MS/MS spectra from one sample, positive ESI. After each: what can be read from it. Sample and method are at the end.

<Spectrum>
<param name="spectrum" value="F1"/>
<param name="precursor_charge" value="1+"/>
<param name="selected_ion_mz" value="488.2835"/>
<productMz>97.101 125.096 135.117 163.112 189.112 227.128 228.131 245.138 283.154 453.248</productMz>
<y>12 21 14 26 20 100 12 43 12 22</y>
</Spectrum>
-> Ion formula probably C24H42NO9+. Another ion of the same compound would help confirm this. Estimated probability 0.61. Observed at 3.3 min.
Peak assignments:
- 97.101 C7H13+
- 125.096 C8H13O+
- 135.117 C10H15+
- 163.112 C11H15O+
- 189.112 C9H17O4+
- 227.128 C12H19O4+
- 245.138 C12H21O5+
- 283.154 C15H23O5+
- 453.248 C24H37O8+ loss of H2O + NH3

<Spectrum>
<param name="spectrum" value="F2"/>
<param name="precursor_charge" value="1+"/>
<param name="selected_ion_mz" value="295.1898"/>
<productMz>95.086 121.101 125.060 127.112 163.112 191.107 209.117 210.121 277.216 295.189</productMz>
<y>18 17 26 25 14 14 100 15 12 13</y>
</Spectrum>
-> Ion C17H27O4+, likely [M+H]+ of C17H26O4; structure open. Estimated probability 0.87. Observed at 3.4 min.
Peak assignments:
- 95.086 C7H11+
- 121.101 C9H13+
- 125.060 C7H9O2+
- 127.112 C8H15O+
- 163.112 C11H15O+
- 191.107 C12H15O2+
- 209.117 C12H17O3+ loss of C5H10O
- 295.189 C17H27O4+ (precursor)

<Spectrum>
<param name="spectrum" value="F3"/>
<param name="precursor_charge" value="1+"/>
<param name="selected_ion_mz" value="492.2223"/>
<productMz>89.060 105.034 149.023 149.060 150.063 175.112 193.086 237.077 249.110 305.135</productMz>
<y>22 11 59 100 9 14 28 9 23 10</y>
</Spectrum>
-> Ion C25H34NO9+, likely [M+NH4]+ of C25H30O9; structure open. Estimated probability 0.81. Observed at 3.3 min.
Peak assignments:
- 89.060 C4H9O2+
- 105.034 C7H5O+
- 149.023 C8H5O3+
- 149.060 C9H9O2+
- 175.112 C12H15O+
- 193.086 C11H13O3+
- 237.077 C12H13O5+

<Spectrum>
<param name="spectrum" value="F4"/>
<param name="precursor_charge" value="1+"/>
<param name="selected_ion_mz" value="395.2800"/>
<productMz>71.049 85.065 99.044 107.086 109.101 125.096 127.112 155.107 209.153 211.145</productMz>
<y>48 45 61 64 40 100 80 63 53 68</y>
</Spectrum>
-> Ion formula probably C23H39O5+. The call may need more than this one scan. Estimated probability 0.54. Observed at 3.3 min.
Peak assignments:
- 71.049 C4H7O+
- 85.065 C5H9O+
- 99.044 C5H7O2+
- 107.086 C8H11+
- 109.101 C8H13+
- 125.096 C8H13O+
- 127.112 C8H15O+
- 155.107 C9H15O2+
- 209.153 C13H21O2+

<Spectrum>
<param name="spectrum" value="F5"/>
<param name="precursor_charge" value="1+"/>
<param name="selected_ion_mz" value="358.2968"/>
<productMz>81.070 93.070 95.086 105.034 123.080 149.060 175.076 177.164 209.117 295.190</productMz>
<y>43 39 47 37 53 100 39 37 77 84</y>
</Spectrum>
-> Ion formula probably C20H40NO4+. This scan alone may not settle the call. Estimated probability 0.73. Observed at 3.4 min.
Peak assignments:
- 81.070 C6H9+
- 93.070 C7H9+
- 95.086 C7H11+
- 105.034 C7H5O+
- 123.080 C8H11O+
- 149.060 C9H9O2+
- 177.164 C13H21+

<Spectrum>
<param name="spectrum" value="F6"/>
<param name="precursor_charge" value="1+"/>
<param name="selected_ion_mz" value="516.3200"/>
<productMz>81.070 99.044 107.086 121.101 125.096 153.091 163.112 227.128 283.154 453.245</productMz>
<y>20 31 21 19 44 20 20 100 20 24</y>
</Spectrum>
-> Ion formula probably C26H46NO9+. Estimated probability 0.51. Observed at 3.4 min.
Ranked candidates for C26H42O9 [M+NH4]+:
- Pseudomonic acid D, CC(=CC(=O)OCCCCC=CCCC(=O)O)CC1OCC(CC2OC2C(C)C(C)O)C(O)C1O 0.43
- none of these 0.57
Peak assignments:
- 81.070 C6H9+
- 99.044 C5H7O2+
- 107.086 C8H11+
- 121.101 C9H13+
- 125.096 C8H13O+
- 153.091 C9H13O2+
- 163.112 C11H15O+
- 227.128 C12H19O4+
- 283.154 C15H23O5+

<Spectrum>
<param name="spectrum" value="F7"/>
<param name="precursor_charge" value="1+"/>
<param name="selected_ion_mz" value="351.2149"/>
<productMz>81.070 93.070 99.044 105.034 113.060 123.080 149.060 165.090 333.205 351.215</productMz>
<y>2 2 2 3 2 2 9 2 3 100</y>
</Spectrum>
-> The ion is C20H31O5+. This scan alone may not settle the call. Estimated probability 0.90. Observed at 3.2 min.
Peak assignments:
- 81.070 C6H9+
- 93.070 C7H9+
- 99.044 C5H7O2+
- 105.034 C7H5O+
- 113.060 C6H9O2+
- 123.080 C8H11O+
- 149.060 C9H9O2+
- 165.090 C10H13O2+
- 333.205 C20H29O4+ loss of H2O
- 351.215 C20H31O5+ (precursor)

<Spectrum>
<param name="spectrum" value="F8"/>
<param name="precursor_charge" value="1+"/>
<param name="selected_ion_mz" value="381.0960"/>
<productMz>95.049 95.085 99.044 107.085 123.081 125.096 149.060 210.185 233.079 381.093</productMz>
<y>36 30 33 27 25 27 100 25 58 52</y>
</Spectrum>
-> Ion formula probably C19H18NaO7+. This scan alone may not settle the call. Estimated probability 0.66. Observed at 3.3 min.
Peak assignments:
- 95.049 C6H7O+
- 95.085 C7H11+
- 99.044 C5H7O2+
- 107.085 C8H11+
- 123.081 C8H11O+
- 125.096 C8H13O+
- 149.060 C9H9O2+
- 233.079 C11H14NaO4+
- 381.093 C19H18NaO7+ (precursor)

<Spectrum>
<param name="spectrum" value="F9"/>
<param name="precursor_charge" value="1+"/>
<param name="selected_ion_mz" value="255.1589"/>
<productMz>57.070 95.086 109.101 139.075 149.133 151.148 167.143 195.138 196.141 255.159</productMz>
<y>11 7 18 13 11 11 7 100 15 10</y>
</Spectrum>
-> Ion C14H23O4+, likely [M+H]+ of C14H22O4; structure open. Estimated probability 0.89. Observed at 3.3 min.
Peak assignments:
- 57.070 C4H9+
- 95.086 C7H11+
- 109.101 C8H13+
- 139.075 C8H11O2+
- 149.133 C11H17+
- 151.148 C11H19+
- 167.143 C11H19O+ loss of C3H4O3
- 195.138 C12H19O2+ loss of C2H4O2
- 255.159 C14H23O4+ (precursor)

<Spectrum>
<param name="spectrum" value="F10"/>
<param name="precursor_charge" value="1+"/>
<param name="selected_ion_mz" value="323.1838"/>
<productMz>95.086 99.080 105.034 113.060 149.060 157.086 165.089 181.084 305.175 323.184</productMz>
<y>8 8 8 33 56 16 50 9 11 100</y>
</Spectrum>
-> Ion formula probably C18H27O5+. This scan alone may not settle the call. Estimated probability 0.77. Observed at 3.4 min.
Peak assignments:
- 95.086 C7H11+
- 99.080 C6H11O+
- 105.034 C7H5O+
- 113.060 C6H9O2+
- 149.060 C9H9O2+
- 157.086 C8H13O3+
- 305.175 C18H25O4+ loss of H2O
- 323.184 C18H27O5+ (precursor)

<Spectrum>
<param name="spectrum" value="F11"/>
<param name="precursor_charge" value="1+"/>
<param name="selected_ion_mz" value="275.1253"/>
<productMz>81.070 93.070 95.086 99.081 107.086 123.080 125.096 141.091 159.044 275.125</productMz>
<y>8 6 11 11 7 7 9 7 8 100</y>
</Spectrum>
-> Ion C14H20NaO4+, likely [M+Na]+ of C14H20O4; structure open. Estimated probability 0.89. Observed at 3.3 min.
Peak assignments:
- 81.070 C6H9+
- 93.070 C7H9+
- 95.086 C7H11+
- 99.081 C6H11O+
- 107.086 C8H11+
- 123.080 C8H11O+
- 125.096 C8H13O+
- 141.091 C8H13O2+
- 275.125 C14H20NaO4+ (precursor)

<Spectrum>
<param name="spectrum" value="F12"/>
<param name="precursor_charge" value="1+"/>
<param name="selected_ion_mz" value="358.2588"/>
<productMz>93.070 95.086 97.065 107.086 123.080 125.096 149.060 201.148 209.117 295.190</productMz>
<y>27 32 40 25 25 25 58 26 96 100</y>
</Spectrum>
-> Ion C19H36NO5+, likely [M+NH4]+ of C19H32O5; structure open. Estimated probability 0.81. Observed at 3.4 min.
Peak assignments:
- 93.070 C7H9+
- 95.086 C7H11+
- 97.065 C6H9O+
- 107.086 C8H11+
- 123.080 C8H11O+
- 125.096 C8H13O+
- 149.060 C9H9O2+
- 201.148 C11H21O3+
- 295.190 C17H27O4+ loss of C2H9NO

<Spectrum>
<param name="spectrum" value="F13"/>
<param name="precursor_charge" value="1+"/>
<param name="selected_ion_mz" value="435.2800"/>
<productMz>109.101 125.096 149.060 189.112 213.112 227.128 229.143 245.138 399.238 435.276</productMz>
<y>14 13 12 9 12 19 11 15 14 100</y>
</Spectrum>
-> Small ions: 109.101 C8H13+. Observed at 3.2 min.

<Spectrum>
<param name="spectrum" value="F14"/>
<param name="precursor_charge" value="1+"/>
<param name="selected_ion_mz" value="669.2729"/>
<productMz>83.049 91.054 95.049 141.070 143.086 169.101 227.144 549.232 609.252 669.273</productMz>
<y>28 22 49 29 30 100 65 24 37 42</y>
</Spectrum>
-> Ion C30H46NaO15+, likely [M+Na]+ of C30H46O15; structure open. Another ion of the same compound would help confirm this. Estimated probability 0.86. Observed at 3.3 min.
Peak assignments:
- 83.049 C5H7O+
- 91.054 C7H7+
- 95.049 C6H7O+
- 141.070 C11H9+
- 143.086 C11H11+
- 169.101 C13H13+
- 227.144 C16H19O+
- 609.252 C28H42NaO13+ loss of C2H4O2
- 669.273 C30H46NaO15+ (precursor)

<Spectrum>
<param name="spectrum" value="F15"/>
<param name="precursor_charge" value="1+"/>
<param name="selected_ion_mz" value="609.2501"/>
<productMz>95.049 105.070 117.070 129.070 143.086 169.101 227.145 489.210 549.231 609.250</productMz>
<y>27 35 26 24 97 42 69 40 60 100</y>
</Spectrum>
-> Ion C28H42NaO13+, likely [M+Na]+ of C28H42O13; structure open. Estimated probability 0.84. Observed at 3.3 min.
Peak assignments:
- 95.049 C6H7O+
- 105.070 C8H9+
- 117.070 C9H9+
- 129.070 C10H9+
- 143.086 C11H11+
- 169.101 C13H13+
- 227.145 C16H19O+
- 549.231 C26H38NaO11+ loss of C2H4O2
- 609.250 C28H42NaO13+ (precursor)

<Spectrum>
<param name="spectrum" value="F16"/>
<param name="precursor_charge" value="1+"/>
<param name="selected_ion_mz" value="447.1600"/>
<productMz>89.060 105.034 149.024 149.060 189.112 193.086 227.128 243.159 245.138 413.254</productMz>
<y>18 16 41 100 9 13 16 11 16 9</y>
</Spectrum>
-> Small ions: 89.060 C4H9O2+. Formula candidates: C18H27N2O11+ (96% of fragment height). Observed at 3.3 min.

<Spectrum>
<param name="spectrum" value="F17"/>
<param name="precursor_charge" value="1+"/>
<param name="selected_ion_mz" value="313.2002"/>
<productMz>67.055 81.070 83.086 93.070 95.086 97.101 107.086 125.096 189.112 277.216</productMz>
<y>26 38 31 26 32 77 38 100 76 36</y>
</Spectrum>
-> Ion formula probably C17H29O5+. Estimated probability 0.88. Observed at 3.4 min.
Peak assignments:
- 67.055 C5H7+
- 81.070 C6H9+
- 83.086 C6H11+
- 93.070 C7H9+
- 95.086 C7H11+
- 97.101 C7H13+
- 107.086 C8H11+
- 125.096 C8H13O+
- 189.112 C9H17O4+

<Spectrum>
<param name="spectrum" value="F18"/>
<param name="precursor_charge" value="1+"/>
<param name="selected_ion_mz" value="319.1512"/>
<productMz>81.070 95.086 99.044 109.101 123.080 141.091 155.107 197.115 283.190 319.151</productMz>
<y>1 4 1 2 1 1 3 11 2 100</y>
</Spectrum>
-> Ion C16H24NaO5+, likely [M+Na]+ of C16H24O5; structure open. This scan alone may not settle the call. Estimated probability 0.82. Observed at 3.3 min.
Peak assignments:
- 81.070 C6H9+
- 95.086 C7H11+
- 99.044 C5H7O2+
- 109.101 C8H13+
- 123.080 C8H11O+
- 141.091 C8H13O2+
- 155.107 C9H15O2+
- 197.115 C9H18NaO3+
- 319.151 C16H24NaO5+ (precursor)

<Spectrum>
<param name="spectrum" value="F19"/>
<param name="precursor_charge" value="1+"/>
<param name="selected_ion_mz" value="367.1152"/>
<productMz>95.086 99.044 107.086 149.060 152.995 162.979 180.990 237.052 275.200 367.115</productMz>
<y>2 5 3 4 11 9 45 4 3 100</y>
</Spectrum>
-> Ion formula probably C19H20NaO6+. This scan alone may not settle the call. Estimated probability 0.63. Observed at 3.2 min.
Peak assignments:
- 95.086 C7H11+
- 99.044 C5H7O2+
- 107.086 C8H11+
- 149.060 C9H9O2+
- 237.052 C13H10NaO3+
- 367.115 C19H20NaO6+ (precursor)

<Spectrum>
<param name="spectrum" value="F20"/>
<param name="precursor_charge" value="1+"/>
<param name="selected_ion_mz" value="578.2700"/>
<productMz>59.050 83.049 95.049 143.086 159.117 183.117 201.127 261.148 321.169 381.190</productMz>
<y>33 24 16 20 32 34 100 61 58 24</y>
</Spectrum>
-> Small ions: 159.117 C12H15+, 143.086 C11H11+, 59.050 C3H7O+. Observed at 3.4 min.

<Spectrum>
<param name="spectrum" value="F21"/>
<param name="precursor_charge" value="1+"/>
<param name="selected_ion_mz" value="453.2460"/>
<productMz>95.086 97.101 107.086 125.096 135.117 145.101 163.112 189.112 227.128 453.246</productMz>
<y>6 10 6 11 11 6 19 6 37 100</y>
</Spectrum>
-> Ion formula probably C24H37O8+. Another ion of the same compound would help confirm this. Estimated probability 0.70. Observed at 3.4 min.
Peak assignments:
- 95.086 C7H11+
- 97.101 C7H13+
- 107.086 C8H11+
- 125.096 C8H13O+
- 135.117 C10H15+
- 145.101 C11H13+
- 163.112 C11H15O+
- 189.112 C9H17O4+
- 227.128 C12H19O4+
- 453.246 C24H37O8+ (precursor)

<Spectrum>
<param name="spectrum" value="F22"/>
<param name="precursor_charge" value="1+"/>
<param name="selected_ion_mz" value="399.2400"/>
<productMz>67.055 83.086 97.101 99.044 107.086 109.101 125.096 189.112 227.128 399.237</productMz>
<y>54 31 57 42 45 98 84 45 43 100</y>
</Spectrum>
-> Ion formula probably C21H35O7+. This scan alone may not settle the call. Estimated probability 0.75. Observed at 3.3 min.
Peak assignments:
- 67.055 C5H7+
- 83.086 C6H11+
- 97.101 C7H13+
- 99.044 C5H7O2+
- 107.086 C8H11+
- 109.101 C8H13+
- 125.096 C8H13O+
- 189.112 C9H17O4+
- 227.128 C12H19O4+
- 399.237 C21H35O7+ (precursor)

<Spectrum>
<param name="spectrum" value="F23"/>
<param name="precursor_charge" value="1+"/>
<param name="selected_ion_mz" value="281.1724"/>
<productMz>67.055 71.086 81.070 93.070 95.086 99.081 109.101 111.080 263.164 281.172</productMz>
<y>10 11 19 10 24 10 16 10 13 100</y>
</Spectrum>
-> Formula candidates: C16H25O4+ (91% of fragment height). Assuming C16H25O4+: peaks explained: 263.164 C16H23O3+, 111.080 C7H11O+, 109.101 C8H13+, 99.081 C6H11O+, 95.086 C7H11+, 93.070 C7H9+, 81.070 C6H9+, 71.086 C5H11+, 67.055 C5H7+. Observed at 3.3 min.

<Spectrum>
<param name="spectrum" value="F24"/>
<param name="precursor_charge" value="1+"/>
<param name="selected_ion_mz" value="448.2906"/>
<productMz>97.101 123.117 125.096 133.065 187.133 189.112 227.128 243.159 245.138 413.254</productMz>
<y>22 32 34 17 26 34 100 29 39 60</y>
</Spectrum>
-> Ion formula probably C22H42NO8+. Observed at 3.4 min.
Peak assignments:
- 97.101 C7H13+
- 123.117 C9H15+
- 125.096 C8H13O+
- 133.065 C9H9O+
- 187.133 C10H19O3+
- 189.112 C9H17O4+
- 227.128 C12H19O4+
- 243.159 C13H23O4+
- 245.138 C12H21O5+
- 413.254 C22H37O7+ loss of H2O + NH3

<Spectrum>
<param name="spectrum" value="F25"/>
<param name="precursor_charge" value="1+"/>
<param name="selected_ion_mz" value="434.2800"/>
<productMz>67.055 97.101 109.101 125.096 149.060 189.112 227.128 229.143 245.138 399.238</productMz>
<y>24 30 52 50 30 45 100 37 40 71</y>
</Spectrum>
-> Small ions: 109.101 C8H13+, 97.101 C7H13+, 67.055 C5H7+. Observed at 3.3 min.

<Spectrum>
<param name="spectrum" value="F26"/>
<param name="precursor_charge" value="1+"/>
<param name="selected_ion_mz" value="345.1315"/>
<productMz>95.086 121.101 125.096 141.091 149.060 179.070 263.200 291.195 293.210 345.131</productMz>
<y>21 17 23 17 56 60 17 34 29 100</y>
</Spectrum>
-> Ion formula probably C17H22NaO6+. Another ion of the same compound would help confirm this. Estimated probability 0.79. Observed at 3.2 min.
Peak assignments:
- 95.086 C7H11+
- 121.101 C9H13+
- 125.096 C8H13O+
- 141.091 C8H13O2+
- 149.060 C9H9O2+
- 179.070 C10H11O3+
- 345.131 C17H22NaO6+ (precursor)

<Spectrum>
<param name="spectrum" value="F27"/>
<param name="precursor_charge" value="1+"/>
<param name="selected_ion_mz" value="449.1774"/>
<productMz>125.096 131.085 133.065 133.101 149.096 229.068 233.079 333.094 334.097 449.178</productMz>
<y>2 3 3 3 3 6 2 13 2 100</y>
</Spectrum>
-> Ion formula probably C21H30NaO9+. Another ion of the same compound would help confirm this. Estimated probability 0.70. Observed at 3.2 min.
Peak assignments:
- 125.096 C8H13O+
- 131.085 C10H11+
- 133.065 C9H9O+
- 133.101 C10H13+
- 149.096 C10H13O+
- 229.068 C8H14NaO6+
- 233.079 C11H14NaO4+
- 333.094 C15H18NaO7+
- 449.178 C21H30NaO9+ (precursor)

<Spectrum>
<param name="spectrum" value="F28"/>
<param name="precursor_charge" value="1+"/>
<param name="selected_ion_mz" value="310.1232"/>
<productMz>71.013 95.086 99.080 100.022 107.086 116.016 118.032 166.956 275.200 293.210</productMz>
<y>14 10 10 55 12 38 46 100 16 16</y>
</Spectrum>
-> Ion C12H25NO4PS+, likely [M+H]+ of C12H24NO4PS; structure open. This scan alone may not settle the call. Estimated probability 0.75. Observed at 3.2 min.
Peak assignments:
- 95.086 C7H11+
- 99.080 C6H11O+
- 100.022 C4H6NS+
- 107.086 C8H11+
- 116.016 C4H6NOS+
- 118.032 C4H8NOS+
- 166.956 C3H4O4PS+

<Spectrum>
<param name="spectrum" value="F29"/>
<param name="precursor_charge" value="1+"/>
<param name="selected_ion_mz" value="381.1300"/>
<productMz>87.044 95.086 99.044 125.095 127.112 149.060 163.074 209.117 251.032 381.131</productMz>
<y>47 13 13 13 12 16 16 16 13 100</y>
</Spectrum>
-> Small ions: 95.086 C7H11+, 87.044 C4H7O2+. Observed at 3.4 min.

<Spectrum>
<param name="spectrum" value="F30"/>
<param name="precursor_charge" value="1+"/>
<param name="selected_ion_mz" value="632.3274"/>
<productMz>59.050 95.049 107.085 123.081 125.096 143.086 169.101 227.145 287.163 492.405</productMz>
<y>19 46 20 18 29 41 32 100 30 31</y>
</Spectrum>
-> Ion C30H50NO13+, likely [M+NH4]+ of C30H46O13; structure open. Estimated probability 0.76. Observed at 3.3 min.
Peak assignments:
- 59.050 C3H7O+
- 95.049 C6H7O+
- 107.085 C8H11+
- 123.081 C8H11O+
- 125.096 C8H13O+
- 143.086 C11H11+
- 169.101 C13H13+
- 227.145 C16H19O+
- 287.163 C18H23O3+

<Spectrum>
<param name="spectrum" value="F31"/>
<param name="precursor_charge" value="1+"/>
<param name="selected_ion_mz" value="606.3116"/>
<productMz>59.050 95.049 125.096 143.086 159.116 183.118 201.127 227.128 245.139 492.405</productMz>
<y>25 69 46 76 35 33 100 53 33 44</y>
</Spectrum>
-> Small ions: 143.086 C11H11+, 59.050 C3H7O+. Formula candidates: C28H48NO13+ (94% of fragment height). Observed at 3.2 min.

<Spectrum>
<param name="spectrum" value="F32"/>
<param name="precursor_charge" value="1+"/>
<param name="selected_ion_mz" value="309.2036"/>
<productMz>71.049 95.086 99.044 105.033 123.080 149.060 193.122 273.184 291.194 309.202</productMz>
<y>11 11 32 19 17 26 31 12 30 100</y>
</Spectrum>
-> Mass differences fit H2O to 291.194, 2 H2O to 273.184. Formula candidates: C18H29O4+ (96% of fragment height); C16H30NaO4+ (88% of fragment height). Assuming C18H29O4+: fragments: 291.194 C18H27O3+, 273.184 C18H25O2+, 193.122 C12H17O2+, 149.060 C9H9O2+, 123.080 C8H11O+, 105.033 C7H5O+, 99.044 C5H7O2+, 95.086 C7H11+, 71.049 C4H7O+. Observed at 3.3 min.

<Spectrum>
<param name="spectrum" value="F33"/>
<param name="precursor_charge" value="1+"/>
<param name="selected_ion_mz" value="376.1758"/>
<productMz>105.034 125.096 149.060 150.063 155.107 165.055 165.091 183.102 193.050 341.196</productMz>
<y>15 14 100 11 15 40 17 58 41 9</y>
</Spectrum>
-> Ion formula probably C20H26NO6+. This scan alone may not settle the call. Estimated probability 0.79. Observed at 3.3 min.
Peak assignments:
- 105.034 C7H5O+
- 125.096 C8H13O+
- 149.060 C9H9O2+
- 155.107 C9H15O2+
- 165.055 C9H9O3+
- 165.091 C10H13O2+
- 183.102 C10H15O3+
- 193.050 C10H9O4+

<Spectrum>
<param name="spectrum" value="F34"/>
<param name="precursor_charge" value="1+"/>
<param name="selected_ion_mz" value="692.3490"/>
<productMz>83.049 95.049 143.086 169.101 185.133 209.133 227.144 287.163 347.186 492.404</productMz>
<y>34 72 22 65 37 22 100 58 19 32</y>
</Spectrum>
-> Small ions: 169.101 C13H13+, 143.086 C11H11+. Formula candidates: C32H54NO15+ (100% of fragment height). Observed at 3.4 min.

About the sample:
Organism: Homo sapiens
MS platform: Q Exactive
This injection: extract: ethanol-water (9:1); time: day 5; method: C18 reverse phase, positive ESI, Q Exactive; material: oral cavity swab
Keywords: SEED, untargeted metabolomics, fecal
Accession: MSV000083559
